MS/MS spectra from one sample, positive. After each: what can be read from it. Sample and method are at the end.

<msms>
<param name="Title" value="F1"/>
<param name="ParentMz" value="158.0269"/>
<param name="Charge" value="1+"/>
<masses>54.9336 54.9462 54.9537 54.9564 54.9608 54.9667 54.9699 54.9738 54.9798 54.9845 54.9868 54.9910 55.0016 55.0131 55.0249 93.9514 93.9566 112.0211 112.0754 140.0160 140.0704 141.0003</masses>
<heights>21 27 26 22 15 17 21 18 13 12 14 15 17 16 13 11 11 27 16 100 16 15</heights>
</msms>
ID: Ion C6H8NO2S+, likely [M+H]+ of C6H7NO2S; structure open. Some main peaks are unassigned, so the spectrum may be mixed. Observed at 153 s.

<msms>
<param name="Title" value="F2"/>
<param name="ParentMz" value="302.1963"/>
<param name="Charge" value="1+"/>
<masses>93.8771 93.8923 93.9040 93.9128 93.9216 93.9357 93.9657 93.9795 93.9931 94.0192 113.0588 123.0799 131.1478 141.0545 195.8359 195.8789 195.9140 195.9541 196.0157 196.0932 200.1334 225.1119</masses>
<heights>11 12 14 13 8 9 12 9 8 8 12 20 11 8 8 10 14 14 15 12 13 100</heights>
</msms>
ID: Ion formula C15H28NO5+; adduct and structure open. Some main peaks are unassigned, so the spectrum may be mixed. Observed at 207 s.

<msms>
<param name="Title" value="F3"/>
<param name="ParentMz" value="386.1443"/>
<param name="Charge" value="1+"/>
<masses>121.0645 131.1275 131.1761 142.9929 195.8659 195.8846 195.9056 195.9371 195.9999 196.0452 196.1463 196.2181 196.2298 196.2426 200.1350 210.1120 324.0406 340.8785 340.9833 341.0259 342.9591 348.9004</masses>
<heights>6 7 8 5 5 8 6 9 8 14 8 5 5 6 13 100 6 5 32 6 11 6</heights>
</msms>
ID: Tentative composition C17H24NO9+. Observed at 216 s.
Peaks:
- 121.0645: C8H9O+
- 196.0452: C5H10NO7+
- 210.1120: C11H16NO3+

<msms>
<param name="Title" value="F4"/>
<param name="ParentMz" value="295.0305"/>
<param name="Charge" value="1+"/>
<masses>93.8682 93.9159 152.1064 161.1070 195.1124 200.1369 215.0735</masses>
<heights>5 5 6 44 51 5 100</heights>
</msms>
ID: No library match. Formula: undetermined. Mass differences fit SO3 to 215.0735. Observed at 260 s.

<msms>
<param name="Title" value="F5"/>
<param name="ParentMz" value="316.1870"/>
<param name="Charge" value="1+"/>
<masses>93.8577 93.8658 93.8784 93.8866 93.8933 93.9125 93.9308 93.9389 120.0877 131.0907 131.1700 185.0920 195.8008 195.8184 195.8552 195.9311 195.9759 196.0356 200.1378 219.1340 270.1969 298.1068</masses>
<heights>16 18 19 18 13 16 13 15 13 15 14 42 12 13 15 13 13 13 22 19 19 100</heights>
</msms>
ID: Tentative composition C14H26N3O5+. This spectrum alone may not be enough to confirm it. Some main peaks are unassigned, so the spectrum may be mixed. Observed at 261 s.

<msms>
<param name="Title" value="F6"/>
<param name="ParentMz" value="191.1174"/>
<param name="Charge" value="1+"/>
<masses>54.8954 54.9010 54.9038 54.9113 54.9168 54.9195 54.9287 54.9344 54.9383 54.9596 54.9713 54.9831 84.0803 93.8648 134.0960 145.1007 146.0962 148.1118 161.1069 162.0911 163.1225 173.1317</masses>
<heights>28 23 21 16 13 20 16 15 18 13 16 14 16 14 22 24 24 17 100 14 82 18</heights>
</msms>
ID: Tentative composition C11H15N2O+. Some main peaks are unassigned, so the spectrum may be mixed. Observed at 309 s.

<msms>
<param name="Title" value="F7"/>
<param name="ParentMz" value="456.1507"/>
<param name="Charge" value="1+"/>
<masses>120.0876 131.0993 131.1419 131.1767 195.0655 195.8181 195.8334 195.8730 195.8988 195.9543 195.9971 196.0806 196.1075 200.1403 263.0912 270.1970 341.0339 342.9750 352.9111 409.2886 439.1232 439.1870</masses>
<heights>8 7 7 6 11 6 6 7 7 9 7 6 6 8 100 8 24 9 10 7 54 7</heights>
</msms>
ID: Tentative composition C21H22N5O7+. Observed at 357 s.
Peaks:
- 196.0806: C6H14NO6+
- 196.1075: C9H14N3O2+
- 439.1232: C21H19N4O7+ (loss of NH3)

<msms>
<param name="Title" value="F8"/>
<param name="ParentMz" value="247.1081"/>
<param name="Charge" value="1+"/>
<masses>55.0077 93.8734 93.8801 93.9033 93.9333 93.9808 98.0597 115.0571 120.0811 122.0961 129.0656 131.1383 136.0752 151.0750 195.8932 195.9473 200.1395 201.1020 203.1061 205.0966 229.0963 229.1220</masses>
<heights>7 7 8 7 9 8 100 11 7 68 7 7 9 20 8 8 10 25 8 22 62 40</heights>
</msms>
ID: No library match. Candidate ion formulas, none certain: C13H15N2O3+ (61% of fragment height). Top candidate: [M+H]+ of C13H14N2O3. If C13H15N2O3+: assigned ions: 229.0963 C13H13N2O2+, 205.0966 C11H13N2O2+, 201.1020 C12H13N2O+, 151.0750 C9H11O2+, 136.0752 C8H10NO+, 129.0656 C5H9N2O2+, 122.0961 C8H12N+, 120.0811 C8H10N+, 98.0597 C5H8NO+. Mass differences fit H2O to 229.0963, C2H2O to 205.0966, CH2O2 to 201.1020. Observed at 367 s.

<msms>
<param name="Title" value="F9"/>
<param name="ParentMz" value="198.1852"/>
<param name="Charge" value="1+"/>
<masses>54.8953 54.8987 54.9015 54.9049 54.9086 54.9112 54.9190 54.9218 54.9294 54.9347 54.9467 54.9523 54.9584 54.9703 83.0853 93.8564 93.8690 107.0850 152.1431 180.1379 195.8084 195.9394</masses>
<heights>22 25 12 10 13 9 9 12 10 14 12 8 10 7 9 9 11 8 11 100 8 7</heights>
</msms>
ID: Tentative composition C12H24NO+. Some main peaks are unassigned, so the spectrum may be mixed. Observed at 415 s.

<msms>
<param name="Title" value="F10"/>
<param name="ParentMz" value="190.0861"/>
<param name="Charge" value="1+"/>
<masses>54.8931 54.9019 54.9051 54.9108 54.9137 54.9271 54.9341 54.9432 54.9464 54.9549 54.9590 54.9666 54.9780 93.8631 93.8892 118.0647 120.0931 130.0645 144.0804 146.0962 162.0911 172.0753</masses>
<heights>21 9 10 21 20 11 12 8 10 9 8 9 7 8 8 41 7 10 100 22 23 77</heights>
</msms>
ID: Ion C11H12NO2+, likely [M+H]+ of C11H11NO2; structure open. Observed at 480 s.
Peaks:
- 118.0647: C8H8N+ (loss of C3H4O2)
- 130.0645: C9H8N+ (loss of C2H4O2)
- 144.0804: C10H10N+ (loss of CH2O2)
- 146.0962: C10H12N+ (loss of CO2)
- 162.0911: C10H12NO+ (loss of CO)
- 172.0753: C11H10NO+ (loss of H2O)

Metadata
Sample origin: Homo sapiens
Acquired on: LTQ Orbitrap
This injection: material: urine; treatment: bilberry (Vaccinium myrtillus) supplement; time: 48 h; method: positive ionization, DDA, LTQ Orbitrap
Study: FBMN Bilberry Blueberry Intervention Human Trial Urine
